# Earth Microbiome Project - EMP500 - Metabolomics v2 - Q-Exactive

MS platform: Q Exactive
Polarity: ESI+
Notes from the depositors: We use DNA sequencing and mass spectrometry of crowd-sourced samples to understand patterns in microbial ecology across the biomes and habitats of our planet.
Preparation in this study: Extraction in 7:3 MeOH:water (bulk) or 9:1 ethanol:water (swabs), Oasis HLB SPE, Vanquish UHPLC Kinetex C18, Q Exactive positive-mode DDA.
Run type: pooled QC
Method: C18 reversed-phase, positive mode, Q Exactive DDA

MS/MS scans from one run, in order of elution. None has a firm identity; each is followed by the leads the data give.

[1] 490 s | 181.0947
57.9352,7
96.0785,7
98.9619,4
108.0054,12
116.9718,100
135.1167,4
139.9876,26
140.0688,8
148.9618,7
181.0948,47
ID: Tentative composition C7H14N2NaO2+. Some main peaks are unassigned, so the spectrum may be mixed.

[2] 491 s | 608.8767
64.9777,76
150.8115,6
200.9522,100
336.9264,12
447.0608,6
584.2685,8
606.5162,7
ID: Likely inorganic or metal-containing ion.

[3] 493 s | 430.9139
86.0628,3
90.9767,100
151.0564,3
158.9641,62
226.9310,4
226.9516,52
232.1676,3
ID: Reads as salt cluster ion (C6H6O12Na7+).

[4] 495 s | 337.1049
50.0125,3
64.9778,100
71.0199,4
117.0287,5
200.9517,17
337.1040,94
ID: Tentative composition C18H18NaO5+. This scan alone may not settle the call. Some main peaks are unassigned, so the spectrum may be mixed.

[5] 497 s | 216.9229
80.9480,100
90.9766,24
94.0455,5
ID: Reads as salt cluster ion (C2O2ClF3Na3+). This scan alone may not settle the call.

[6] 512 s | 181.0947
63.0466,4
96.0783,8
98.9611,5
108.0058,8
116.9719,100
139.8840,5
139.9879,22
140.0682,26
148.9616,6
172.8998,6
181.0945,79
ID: Tentative composition C7H14N2NaO2+. Some main peaks are unassigned, so the spectrum may be mixed.

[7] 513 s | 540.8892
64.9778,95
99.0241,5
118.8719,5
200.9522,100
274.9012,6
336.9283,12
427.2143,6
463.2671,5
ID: Likely inorganic or metal-containing ion.

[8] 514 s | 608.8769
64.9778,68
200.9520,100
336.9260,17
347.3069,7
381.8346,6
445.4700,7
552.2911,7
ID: Likely inorganic or metal-containing ion.
